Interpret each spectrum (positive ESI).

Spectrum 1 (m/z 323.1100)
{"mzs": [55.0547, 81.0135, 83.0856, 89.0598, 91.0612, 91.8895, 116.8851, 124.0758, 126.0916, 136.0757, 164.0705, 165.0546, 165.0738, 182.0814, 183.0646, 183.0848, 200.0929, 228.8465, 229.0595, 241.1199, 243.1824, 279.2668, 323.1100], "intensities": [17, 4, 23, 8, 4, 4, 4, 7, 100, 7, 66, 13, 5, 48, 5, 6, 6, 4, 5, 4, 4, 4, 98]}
Composition C14H20NaO7+; not identified further. Another ion of the same compound would help confirm this. Some main peaks are unassigned, so the spectrum may be mixed. RT 2.7 min.

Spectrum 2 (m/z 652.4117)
{"mzs": [58.9364, 66.0812, 70.9611, 87.0441, 89.0597, 106.8617, 123.0387, 133.0862, 177.1125, 207.9819, 245.1890, 313.1136, 336.0708, 466.5140, 513.9336, 620.5909, 646.7045], "intensities": [6, 7, 7, 20, 100, 6, 7, 54, 20, 7, 7, 8, 7, 8, 9, 8, 8], "assignment": ["", "", "", "C4H7O2+", "C4H9O2+", "", "", "C6H13O3+", "C8H17O4+", "", "", "C11H21O10+", "", "", "", "", ""]}
[M+NH4]+ of C28H58O15; best candidate, uncertain: HO-PEG14-OH, OCCOCCOCCOCCOCCOCCOCCOCCOCCOCCOCCOCCOCCOCCO. (p = 0.60). RT 2.9 min.
Chance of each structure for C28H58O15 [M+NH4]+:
HO-PEG14-OH, OCCOCCOCCOCCOCCOCCOCCOCCOCCOCCOCCOCCOCCOCCO 60%
none of these 40%

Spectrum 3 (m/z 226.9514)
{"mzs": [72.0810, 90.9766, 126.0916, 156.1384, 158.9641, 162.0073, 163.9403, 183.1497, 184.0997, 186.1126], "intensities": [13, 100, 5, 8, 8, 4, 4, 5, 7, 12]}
Likely inorganic or metal-containing ion. A better scan would help confirm this. (p = 0.78). RT 3.2 min.

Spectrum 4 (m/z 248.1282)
{"mzs": [57.0340, 59.0496, 71.0494, 79.0542, 85.0648, 91.8882, 97.0647, 99.0442, 100.0758, 101.0597, 103.0542, 110.0601, 120.0809, 123.0805, 124.0871, 125.0904, 131.0494, 143.0856, 144.0809, 160.1120, 161.1156, 184.1122, 202.1231, 203.1264, 206.1177, 207.1214, 224.9273, 248.1279], "intensities": [5, 10, 10, 5, 4, 4, 9, 6, 5, 9, 7, 5, 12, 5, 100, 11, 9, 5, 6, 62, 6, 6, 44, 8, 33, 8, 5, 66], "assignment": ["C3H5O+", "C3H7O+", "C4H7O+", "C6H7+", "", "", "C6H9O+", "C5H7O2+", "C5H10NO+", "C5H9O2+", "C8H7+", "C6H8NO+", "C8H10N+", "C8H11O+", "", "", "C9H7O+", "C11H11+", "C10H10N+", "C11H14N+ (C3H4O3 lost)", "", "C13H14N+ (CH2O2 + H2O lost)", "C13H16NO+ (CH2O2 lost)", "", "C12H16NO2+ (C2H2O lost)", "", "", "C14H18NO3+ (precursor)"]}
C14H18NO3+; most likely C14H17NO3 as [M+H]+. No structure assigned. A better scan would help confirm this. (p = 0.86). RT 3.6 min.

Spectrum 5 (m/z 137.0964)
{"mzs": [53.0390, 55.9349, 56.9427, 56.9652, 58.8972, 63.0241, 67.0544, 72.9373, 81.0701, 88.9685, 91.0542, 92.0576, 93.0699, 94.0732, 95.0491, 95.0855, 97.0645, 109.1014, 111.0553, 113.9638, 119.0494, 128.9508, 131.9749, 134.0729, 137.0963], "intensities": [4, 12, 4, 20, 4, 4, 7, 11, 8, 7, 40, 4, 100, 11, 11, 16, 7, 9, 10, 19, 12, 20, 4, 5, 23], "assignment": ["", "", "", "", "", "", "C5H7+ (C4H6O lost)", "", "C6H9+ (C3H4O lost)", "", "C7H7+ (C2H6O lost)", "", "C7H9+ (C2H4O lost)", "", "C6H7O+ (C3H6 lost)", "C7H11+ (C2H2O lost)", "C6H9O+ (C3H4 lost)", "C8H13+ (CO lost)", "", "", "", "", "", "", "C9H13O+ (precursor)"]}
Tentative composition C9H13O+. (p = 0.79). RT 3.4 min.

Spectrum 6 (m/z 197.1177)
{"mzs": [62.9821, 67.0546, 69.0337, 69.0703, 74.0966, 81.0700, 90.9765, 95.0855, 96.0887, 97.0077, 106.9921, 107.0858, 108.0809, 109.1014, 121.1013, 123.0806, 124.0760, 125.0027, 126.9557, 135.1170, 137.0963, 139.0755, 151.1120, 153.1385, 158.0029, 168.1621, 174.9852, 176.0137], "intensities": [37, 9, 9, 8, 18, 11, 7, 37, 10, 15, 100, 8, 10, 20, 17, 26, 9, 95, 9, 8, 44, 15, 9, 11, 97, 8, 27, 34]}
Tentative composition C11H17O3+. This spectrum alone may not be enough to confirm it. Some main peaks are unassigned, so the spectrum may be mixed. RT 3.1 min.

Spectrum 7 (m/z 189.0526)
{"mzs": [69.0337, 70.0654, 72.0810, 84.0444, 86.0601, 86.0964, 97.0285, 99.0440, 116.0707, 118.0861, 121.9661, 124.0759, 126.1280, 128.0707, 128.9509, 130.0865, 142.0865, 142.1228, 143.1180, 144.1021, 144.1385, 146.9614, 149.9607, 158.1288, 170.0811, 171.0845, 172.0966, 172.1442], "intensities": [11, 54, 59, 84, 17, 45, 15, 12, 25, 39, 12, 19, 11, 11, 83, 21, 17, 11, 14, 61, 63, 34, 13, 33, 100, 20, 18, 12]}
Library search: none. No formula scored well. Low-mass fragments fit 99.0440 C5H7O2+, 97.0285 C5H5O2+, 86.0601 C4H8NO+, 84.0444 C4H6NO+, 72.0810 C4H10N+, 70.0654 C4H8N+, 69.0337 C4H5O+. Possible markers: 84.0444 (glutamate or glutamine fragment), 70.0654 (proline immonium). RT 0.4 min.

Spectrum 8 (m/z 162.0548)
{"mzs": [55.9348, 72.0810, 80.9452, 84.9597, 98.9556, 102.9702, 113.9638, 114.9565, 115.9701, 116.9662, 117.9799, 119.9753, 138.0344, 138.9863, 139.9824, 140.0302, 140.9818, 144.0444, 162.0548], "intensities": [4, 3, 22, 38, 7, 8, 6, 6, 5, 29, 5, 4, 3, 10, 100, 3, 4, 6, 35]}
Likely magnesium adduct ion: MgC3H12N3OS+. (p = 0.56). RT 0.8 min.

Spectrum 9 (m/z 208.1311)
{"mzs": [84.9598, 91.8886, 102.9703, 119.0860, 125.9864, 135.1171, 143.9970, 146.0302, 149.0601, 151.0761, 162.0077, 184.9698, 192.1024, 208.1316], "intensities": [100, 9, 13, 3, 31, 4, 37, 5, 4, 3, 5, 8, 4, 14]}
Composition C10H19NNaO2+; not identified further. Another ion of the same compound would help confirm this. Some main peaks are unassigned, so the spectrum may be mixed. RT 3.1 min.

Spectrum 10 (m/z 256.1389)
{"mzs": [57.0339, 69.0338, 70.0654, 83.0492, 84.0809, 84.9597, 85.0285, 87.0439, 89.0598, 97.0284, 99.0441, 101.0598, 109.0286, 112.0506, 112.1120, 113.0596, 126.0552, 127.0392, 129.1386, 131.0706, 141.0549, 143.0706, 145.0497, 163.8073, 166.0977, 173.0811, 185.0813, 221.1019], "intensities": [6, 9, 17, 11, 16, 15, 100, 8, 11, 65, 21, 13, 20, 37, 7, 12, 7, 37, 6, 15, 12, 43, 35, 7, 33, 6, 33, 14], "assignment": ["C3H5O+", "C4H5O+", "", "C5H7O+", "", "", "C4H5O2+", "C4H7O2+", "C4H9O2+", "C5H5O2+", "C5H7O2+", "C5H9O2+", "C6H5O2+", "", "", "C6H9O2+", "", "C6H7O3+", "", "C6H11O3+", "C7H9O3+", "C7H11O3+", "C6H9O4+", "", "", "C8H13O4+ (CH9NO3 lost)", "C9H13O4+ (H9NO3 lost)", "C9H17O6+ (H2O + NH3 lost)"]}
C9H22NO7+; most likely C9H18O7 as [M+NH4]+. No structure assigned. (p = 0.78). RT 0.3 min.

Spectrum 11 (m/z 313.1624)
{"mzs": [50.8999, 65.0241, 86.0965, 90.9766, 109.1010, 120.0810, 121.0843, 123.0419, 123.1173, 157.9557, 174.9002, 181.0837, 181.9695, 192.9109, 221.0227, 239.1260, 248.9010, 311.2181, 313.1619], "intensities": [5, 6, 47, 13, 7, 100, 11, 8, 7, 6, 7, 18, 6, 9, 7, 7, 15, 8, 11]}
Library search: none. No formula scored well. Low-mass fragments fit 123.1173 C9H15+, 120.0810 C8H10N+, 109.1010 C8H13+, 86.0965 C5H12N+. Possible markers: 120.0810 (phenylalanine immonium), 86.0965 (leucine or isoleucine immonium). RT 2.7 min.

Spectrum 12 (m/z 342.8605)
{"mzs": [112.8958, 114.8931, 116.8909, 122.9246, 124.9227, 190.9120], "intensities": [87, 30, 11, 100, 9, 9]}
Likely inorganic or metal-containing ion. (p = 0.80). RT 0.2 min.

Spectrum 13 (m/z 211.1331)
{"mzs": [69.0701, 79.0543, 80.9480, 81.0336, 81.0701, 83.0493, 83.0857, 88.0758, 91.0543, 93.0700, 95.0491, 107.0855, 109.0649, 111.0806, 119.0859, 123.0805, 131.0859, 133.1013, 147.1172, 149.0599, 150.0917, 151.1119, 166.1228, 175.1119, 177.0913, 193.1227, 194.1183, 211.1324], "intensities": [12, 13, 18, 40, 13, 14, 16, 25, 13, 17, 16, 14, 13, 23, 16, 15, 14, 15, 21, 17, 15, 40, 100, 21, 13, 25, 48, 20], "assignment": ["C5H9+", "C6H7+", "", "C5H5O+", "C6H9+", "C5H7O+", "C6H11+", "", "C7H7+", "C7H9+", "C6H7O+", "C8H11+", "C7H9O+", "C7H11O+", "C9H11+ (C3H8O3 lost)", "C8H11O+ (C4H8O2 lost)", "C10H11+ (C2H8O3 lost)", "C10H13+ (C2H6O3 lost)", "C11H15+ (CH2O2 + H2O lost)", "C9H9O2+ (C3H10O lost)", "", "C10H15O+ (C2H4O2 lost)", "", "C12H15O+ (2 H2O lost)", "C11H13O2+ (CH6O lost)", "C12H17O2+ (H2O lost)", "", "C12H19O3+ (precursor)"]}
Composition C12H19O3+; not identified further. (p = 0.99). RT 2.8 min.
Chance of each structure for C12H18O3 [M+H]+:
Jasmonic acid, CCC=CCC1C(=O)CCC1CC(=O)O 10%
none of these 90%

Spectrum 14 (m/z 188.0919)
{"mzs": [57.0703, 60.0448, 70.0654, 72.0810, 74.0603, 83.0493, 84.0445, 84.0808, 84.9598, 85.0648, 86.0601, 86.0965, 88.0393, 96.0808, 100.0757, 102.0914, 105.0660, 121.9663, 124.0760, 130.0864, 142.0865, 142.1228, 144.1022, 148.0972, 170.0812, 171.0845, 172.0967, 188.0918], "intensities": [36, 20, 12, 10, 10, 14, 57, 11, 12, 33, 9, 72, 10, 9, 10, 10, 25, 13, 14, 12, 14, 100, 23, 14, 78, 14, 82, 10], "assignment": ["C4H9+", "C2H6NO+", "C4H8N+", "C4H10N+", "C3H8NO+", "C5H7O+", "C4H6NO+", "C5H10N+", "", "C5H9O+", "C4H8NO+", "C5H12N+", "C3H6NO2+", "C6H10N+ (C2H4O4 lost)", "C5H10NO+ (C3H4O3 lost)", "C5H12NO+ (C3H2O3 lost)", "", "", "C7H10NO+ (CH2O2 + H2O lost)", "C6H12NO2+ (C2H2O2 lost)", "C7H12NO2+ (CH2O2 lost)", "", "C7H14NO2+ (CO2 lost)", "", "C8H12NO3+ (H2O lost)", "", "", "C8H14NO4+ (precursor)"]}
C8H14NO4+; most likely C8H13NO4 as [M+H]+. No structure assigned. (p = 0.91). RT 0.4 min.

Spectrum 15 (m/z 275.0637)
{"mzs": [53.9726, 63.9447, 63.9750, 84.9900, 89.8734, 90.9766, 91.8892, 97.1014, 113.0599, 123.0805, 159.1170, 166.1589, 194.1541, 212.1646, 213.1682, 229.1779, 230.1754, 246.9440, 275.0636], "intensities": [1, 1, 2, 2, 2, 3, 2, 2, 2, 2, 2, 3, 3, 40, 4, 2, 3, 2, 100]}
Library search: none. No formula scored well. Low-mass fragments fit 113.0599 C6H9O2+. RT 3.6 min.

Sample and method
Source: Homo sapiens
Instrument: Q Exactive
Preparation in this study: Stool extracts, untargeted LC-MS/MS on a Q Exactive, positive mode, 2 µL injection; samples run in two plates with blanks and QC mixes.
This injection: clinical group: schizophrenia; material: stool; method: positive mode, Q Exactive
Dataset: Schizophrenia and aging study
